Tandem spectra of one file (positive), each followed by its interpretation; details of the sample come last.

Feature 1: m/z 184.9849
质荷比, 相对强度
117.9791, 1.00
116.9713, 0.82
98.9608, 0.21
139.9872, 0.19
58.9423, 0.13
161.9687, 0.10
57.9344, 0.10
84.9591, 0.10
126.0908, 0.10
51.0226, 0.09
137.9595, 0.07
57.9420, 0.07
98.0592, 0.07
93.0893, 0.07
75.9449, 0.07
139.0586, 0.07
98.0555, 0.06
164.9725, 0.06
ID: Reads as inorganic or metal-containing ion. Retention time: 11.0 min. CE 35.

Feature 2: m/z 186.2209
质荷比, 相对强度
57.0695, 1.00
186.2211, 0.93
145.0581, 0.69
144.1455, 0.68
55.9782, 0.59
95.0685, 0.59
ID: Ion formula C12H28N+; adduct and structure open. Much of the strong signal is not assigned to this ion. Retention time: 11.0 min. CE 35.

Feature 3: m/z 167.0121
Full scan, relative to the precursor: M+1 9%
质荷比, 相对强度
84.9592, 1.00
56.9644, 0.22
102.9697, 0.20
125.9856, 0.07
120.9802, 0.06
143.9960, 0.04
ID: Reads as inorganic or metal-containing ion. Retention time: 10.9 min. CE 35.

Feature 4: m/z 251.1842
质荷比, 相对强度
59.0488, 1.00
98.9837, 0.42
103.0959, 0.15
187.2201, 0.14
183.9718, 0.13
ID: Best ion formula, uncertain: C12H27O5+. Retention time: 11.0 min. CE 35.
Possible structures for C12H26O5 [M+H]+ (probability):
- Tetrapropylene glycol, CC(O)COC(C)COC(C)COC(C)CO 0.40
- something else 0.60

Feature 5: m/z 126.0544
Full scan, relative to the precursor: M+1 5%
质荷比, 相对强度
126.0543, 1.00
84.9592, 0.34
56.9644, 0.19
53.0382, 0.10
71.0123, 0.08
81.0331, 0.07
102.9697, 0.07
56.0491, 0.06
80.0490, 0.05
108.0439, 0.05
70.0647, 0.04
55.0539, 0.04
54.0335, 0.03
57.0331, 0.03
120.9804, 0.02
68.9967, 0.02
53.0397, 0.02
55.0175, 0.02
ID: Neutral losses: H2O to 108.0439, CH3NO to 81.0331, CH2O2 to 80.0490. Assigned ions: 81.0331 C5H5O+, 71.0123 C3H3O2+, 53.0382 C4H5+. C6H8NO2+; most likely C6H7NO2 as [M+H]+. No structure assigned. Retention time: 11.0 min. CE 35.

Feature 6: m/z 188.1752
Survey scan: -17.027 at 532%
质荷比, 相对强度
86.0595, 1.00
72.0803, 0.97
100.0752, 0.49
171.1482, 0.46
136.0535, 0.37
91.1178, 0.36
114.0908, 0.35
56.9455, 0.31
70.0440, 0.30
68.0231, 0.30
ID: Neutral losses: NH3 to 171.1482. Fragments: 86.0595 C4H8NO+, 72.0803 C4H10N+. C9H22N3O+; most likely C9H21N3O as [M+H]+. No structure assigned. Retention time: 11.0 min. CE 35.
Possible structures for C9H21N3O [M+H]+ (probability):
- N1-Acetylspermidine, CC(=O)NCCCNCCCCN 0.08
- NCCCCCNC(=O)CCCN (in silico) 0.07
- N8-Acetylspermidine, CC(=O)NCCCCNCCCN 0.05
- something else 0.80

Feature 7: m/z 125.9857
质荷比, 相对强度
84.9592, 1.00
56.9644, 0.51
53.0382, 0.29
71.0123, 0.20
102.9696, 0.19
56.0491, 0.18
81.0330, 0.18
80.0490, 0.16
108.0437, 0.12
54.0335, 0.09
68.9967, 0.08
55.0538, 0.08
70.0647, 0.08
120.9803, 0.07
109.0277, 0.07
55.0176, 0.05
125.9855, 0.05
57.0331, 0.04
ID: Likely calcium adduct ion: CaC3H4NO2+. The spectrum may be mixed. Retention time: 10.9 min. CE 35.

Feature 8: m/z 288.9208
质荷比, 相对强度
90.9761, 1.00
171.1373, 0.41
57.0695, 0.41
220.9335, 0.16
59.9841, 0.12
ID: Formula: undetermined. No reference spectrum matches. Retention time: 10.9 min. CE 35.

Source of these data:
Sample origin: Homo sapiens
Mass spectrometer: Obitrap ID-X Tribrid
Sample metadata: clinical group: deceased body donor; method: HILIC, positive ESI, metabolomics; material: tibial bone; time: 2-10 days (fresh, pre-placement); decomposition stage: Fresh
Title: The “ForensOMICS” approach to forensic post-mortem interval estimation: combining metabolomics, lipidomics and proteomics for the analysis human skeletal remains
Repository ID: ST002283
